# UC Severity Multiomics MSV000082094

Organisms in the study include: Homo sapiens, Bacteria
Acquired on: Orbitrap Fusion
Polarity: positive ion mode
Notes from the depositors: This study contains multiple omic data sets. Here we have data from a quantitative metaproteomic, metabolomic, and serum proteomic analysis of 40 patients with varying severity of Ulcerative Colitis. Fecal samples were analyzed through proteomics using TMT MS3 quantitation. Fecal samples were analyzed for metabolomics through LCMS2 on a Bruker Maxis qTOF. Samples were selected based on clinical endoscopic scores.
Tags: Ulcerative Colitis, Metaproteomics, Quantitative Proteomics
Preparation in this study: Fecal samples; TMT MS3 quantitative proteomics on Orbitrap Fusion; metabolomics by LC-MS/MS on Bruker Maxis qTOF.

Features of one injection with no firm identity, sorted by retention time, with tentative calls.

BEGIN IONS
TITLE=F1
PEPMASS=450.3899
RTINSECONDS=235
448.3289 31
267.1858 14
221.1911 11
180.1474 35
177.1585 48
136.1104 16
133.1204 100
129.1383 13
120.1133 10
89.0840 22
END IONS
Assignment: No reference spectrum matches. Formula: undetermined. Fragments with one fitting formula: 133.1204 C7H17O2+, 129.1383 C7H17N2+, 120.1133 C4H14N3O+.

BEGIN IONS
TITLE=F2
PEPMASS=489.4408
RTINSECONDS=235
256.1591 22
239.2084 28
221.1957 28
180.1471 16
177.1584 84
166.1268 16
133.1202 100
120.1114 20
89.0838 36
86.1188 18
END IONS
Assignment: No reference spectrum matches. Formula: undetermined. Fragments with one fitting formula: 120.1114 C4H14N3O+.

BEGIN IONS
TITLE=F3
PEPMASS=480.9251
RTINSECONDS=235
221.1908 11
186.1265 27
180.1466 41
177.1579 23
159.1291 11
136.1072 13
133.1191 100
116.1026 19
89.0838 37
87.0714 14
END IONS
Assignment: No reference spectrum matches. Formula: undetermined.

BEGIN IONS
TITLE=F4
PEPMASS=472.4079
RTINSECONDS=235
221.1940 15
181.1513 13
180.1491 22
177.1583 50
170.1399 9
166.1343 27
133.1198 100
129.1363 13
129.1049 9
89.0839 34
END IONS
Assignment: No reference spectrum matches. Candidate ion formulas, none certain: C26H54N3O4+ (score 0.09, explains 54%).

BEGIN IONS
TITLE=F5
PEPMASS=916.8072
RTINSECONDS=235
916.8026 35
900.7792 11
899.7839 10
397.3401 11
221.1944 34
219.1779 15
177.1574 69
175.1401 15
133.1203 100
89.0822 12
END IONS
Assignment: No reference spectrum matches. Formula: undetermined. Losses from the precursor: NH3 to 899.7839. Fragments with one fitting formula: 133.1203 C7H17O2+.

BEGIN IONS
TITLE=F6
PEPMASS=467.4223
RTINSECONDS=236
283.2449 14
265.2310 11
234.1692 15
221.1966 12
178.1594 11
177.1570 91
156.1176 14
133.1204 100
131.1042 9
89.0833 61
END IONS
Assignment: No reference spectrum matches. Formula: undetermined. Fragments with one fitting formula: 133.1204 C7H17O2+.

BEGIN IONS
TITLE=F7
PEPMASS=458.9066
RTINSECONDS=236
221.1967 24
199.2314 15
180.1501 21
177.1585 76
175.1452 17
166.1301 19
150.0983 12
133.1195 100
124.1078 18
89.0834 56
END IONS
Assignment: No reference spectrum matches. Formula: undetermined.

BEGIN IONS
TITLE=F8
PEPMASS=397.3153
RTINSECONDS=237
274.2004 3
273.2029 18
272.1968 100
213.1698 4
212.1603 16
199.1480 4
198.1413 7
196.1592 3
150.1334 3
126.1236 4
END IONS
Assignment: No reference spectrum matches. Candidate ion formulas, none certain: C21H41N4O3+ (score 0.19, explains 70%).
